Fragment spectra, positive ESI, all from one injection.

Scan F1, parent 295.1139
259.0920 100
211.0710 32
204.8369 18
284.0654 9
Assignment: Best ion formula, uncertain: C10H19N2O8+. A better scan would help confirm this. It comes off at 37.4 min.
Peak assignments: 211.0710: C9H11N2O4+ | 259.0920: C10H15N2O6+

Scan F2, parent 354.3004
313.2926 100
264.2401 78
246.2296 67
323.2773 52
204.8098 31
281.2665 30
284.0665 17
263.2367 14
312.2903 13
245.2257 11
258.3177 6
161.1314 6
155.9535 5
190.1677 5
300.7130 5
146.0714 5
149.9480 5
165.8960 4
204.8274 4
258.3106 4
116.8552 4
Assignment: Composition C21H40NO3+; not identified further. A better scan would help confirm this. Much of the strong signal is not assigned to this ion. It comes off at 25.8 min.

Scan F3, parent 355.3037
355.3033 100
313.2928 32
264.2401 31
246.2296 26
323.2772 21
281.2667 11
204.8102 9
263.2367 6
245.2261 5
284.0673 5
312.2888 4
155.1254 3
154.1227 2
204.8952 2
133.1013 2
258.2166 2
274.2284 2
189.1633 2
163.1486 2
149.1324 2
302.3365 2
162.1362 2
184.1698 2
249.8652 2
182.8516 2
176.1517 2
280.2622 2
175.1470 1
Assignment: Composition C21H40NO3+; not identified further. What was isolated is the M+1 isotope of that ion. It comes off at 25.7 min.

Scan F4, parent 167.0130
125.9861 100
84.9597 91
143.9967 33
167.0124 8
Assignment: Likely inorganic or metal-containing ion. It comes off at 37.4 min.

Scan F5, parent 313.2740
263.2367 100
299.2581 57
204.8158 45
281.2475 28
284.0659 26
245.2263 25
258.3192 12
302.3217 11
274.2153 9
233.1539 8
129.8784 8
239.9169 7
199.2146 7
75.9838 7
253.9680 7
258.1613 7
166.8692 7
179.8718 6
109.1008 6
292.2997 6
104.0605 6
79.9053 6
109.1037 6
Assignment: Best ion formula, uncertain: C19H37O3+. The call may need more than this one scan. It comes off at 25.6 min.
Ranked candidates for C19H36O3 [M+H]+: Methyl 10-oxooctadecanoate, CCCCCCCCC(=O)CCCCCCCCC(=O)OC 0.28 | other 0.72
Peak assignments: 109.1008: C8H13+ | 245.2263: C18H29+ | 263.2367: C18H31O+ | 281.2475: C18H33O2+ | 299.2581: C18H35O3+

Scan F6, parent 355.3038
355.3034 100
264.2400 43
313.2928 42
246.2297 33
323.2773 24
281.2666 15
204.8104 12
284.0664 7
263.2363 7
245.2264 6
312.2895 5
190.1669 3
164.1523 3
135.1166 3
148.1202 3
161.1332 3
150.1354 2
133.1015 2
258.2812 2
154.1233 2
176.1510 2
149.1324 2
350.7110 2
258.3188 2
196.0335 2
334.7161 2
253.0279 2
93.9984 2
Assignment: Composition C21H40NO3+; not identified further. What was isolated is the M+1 isotope of that ion. It comes off at 25.6 min.

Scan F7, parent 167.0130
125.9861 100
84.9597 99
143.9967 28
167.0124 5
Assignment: Likely inorganic or metal-containing ion. It comes off at 37.4 min.

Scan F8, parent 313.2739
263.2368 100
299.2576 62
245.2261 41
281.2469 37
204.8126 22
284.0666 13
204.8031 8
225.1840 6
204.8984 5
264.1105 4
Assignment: [M+H]+ of C19H36O3; a weak lead is methyl 6-oxooctadecanoate, CCCCCCCCCCCCC(=O)CCCCC(=O)OC or something close to it. Likely class: Fatty Acyls. It comes off at 25.7 min.
Peak assignments: 225.1840: C14H25O2+ | 245.2261: C18H29+ | 263.2368: C18H31O+ | 281.2469: C18H33O2+ | 299.2576: C18H35O3+

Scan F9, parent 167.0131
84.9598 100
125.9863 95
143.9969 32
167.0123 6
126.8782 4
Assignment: Likely inorganic or metal-containing ion. It comes off at 37.6 min.

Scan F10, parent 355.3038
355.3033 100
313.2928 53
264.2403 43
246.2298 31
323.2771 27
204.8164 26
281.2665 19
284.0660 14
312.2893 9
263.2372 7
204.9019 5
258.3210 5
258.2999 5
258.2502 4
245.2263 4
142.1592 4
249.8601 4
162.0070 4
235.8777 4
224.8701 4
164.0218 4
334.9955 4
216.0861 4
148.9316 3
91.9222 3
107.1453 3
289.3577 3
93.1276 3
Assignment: Composition C21H40NO3+; not identified further. What was isolated is the M+1 isotope of that ion. It comes off at 25.6 min.

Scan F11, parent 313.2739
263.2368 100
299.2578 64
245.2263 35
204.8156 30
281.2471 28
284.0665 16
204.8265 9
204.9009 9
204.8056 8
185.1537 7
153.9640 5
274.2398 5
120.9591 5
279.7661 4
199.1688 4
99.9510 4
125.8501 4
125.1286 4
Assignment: [M+H]+ of C19H36O3; a weak lead is methyl 6-oxooctadecanoate, CCCCCCCCCCCCC(=O)CCCCC(=O)OC or something close to it. Likely class: Fatty Acyls. It comes off at 25.6 min.
Peak assignments: 185.1537: C11H21O2+ | 199.1688: C12H23O2+ | 245.2263: C18H29+ | 263.2368: C18H31O+ | 281.2471: C18H33O2+ | 299.2578: C18H35O3+

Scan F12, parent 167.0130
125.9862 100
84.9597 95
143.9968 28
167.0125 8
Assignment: Likely inorganic or metal-containing ion. It comes off at 37.3 min.

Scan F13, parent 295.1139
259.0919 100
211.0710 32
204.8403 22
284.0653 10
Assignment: Best ion formula, uncertain: C10H19N2O8+. A better scan would help confirm this. It comes off at 37.5 min.
Peak assignments: 211.0710: C9H11N2O4+ | 259.0919: C10H15N2O6+

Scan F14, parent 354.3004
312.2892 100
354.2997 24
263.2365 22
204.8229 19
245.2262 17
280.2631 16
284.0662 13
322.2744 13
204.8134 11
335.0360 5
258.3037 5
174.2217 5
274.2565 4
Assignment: C21H40NO3+; most likely C21H39NO3 as [M+H]+. No structure assigned. It comes off at 26.1 min.
Peak assignments: 245.2262: C18H29+ | 263.2365: C18H31O+ | 280.2631: C18H34NO+ | 312.2892: C19H38NO2+ | 322.2744: C20H36NO2+ | 354.2997: C21H40NO3+ (precursor)

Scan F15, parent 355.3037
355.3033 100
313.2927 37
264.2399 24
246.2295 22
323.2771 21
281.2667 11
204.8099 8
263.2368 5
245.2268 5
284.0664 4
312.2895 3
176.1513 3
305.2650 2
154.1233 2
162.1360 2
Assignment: Composition C21H40NO3+; not identified further. What was isolated is the M+1 isotope of that ion. It comes off at 25.7 min.

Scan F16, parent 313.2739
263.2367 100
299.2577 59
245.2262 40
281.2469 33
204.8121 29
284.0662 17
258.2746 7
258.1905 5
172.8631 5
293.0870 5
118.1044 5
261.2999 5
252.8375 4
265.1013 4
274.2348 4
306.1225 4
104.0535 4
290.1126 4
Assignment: Tentative formulas, best first: C19H37O3+, score 0.78. Assuming C19H37O3+: main product ions: 299.2577 C18H35O3+, 281.2469 C18H33O2+, 263.2367 C18H31O+, 245.2262 C18H29+. Neutral losses: CH4O to 281.2469. It comes off at 25.7 min.

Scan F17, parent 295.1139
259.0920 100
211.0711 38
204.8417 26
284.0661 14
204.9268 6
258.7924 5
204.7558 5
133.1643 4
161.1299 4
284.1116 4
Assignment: Best ion formula, uncertain: C10H19N2O8+. A better scan would help confirm this. It comes off at 37.6 min.
Peak assignments: 211.0711: C9H11N2O4+ | 259.0920: C10H15N2O6+

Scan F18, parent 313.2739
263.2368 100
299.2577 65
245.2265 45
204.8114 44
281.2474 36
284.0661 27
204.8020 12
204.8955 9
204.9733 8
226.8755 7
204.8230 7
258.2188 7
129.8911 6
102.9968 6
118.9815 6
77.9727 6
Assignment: [M+H]+ of C19H36O3; a weak lead is methyl 6-oxooctadecanoate, CCCCCCCCCCCCC(=O)CCCCC(=O)OC or something close to it. Likely class: Fatty Acyls. It comes off at 25.8 min.
Peak assignments: 245.2265: C18H29+ | 263.2368: C18H31O+ | 281.2474: C18H33O2+ | 299.2577: C18H35O3+

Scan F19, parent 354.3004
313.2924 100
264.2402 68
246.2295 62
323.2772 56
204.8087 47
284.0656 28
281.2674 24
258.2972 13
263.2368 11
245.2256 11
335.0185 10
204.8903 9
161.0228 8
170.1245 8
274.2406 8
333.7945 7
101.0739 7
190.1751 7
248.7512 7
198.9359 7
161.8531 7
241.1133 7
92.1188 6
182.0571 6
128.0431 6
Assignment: Composition C21H40NO3+; not identified further. A better scan would help confirm this. Much of the strong signal is not assigned to this ion. It comes off at 25.8 min.

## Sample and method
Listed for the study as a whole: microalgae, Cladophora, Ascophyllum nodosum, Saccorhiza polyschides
Acquired on: LTQ Orbitrap
Material: microalgal culture extract
Strain: CCAP 909-3
Extract: ethyl acetate
Study: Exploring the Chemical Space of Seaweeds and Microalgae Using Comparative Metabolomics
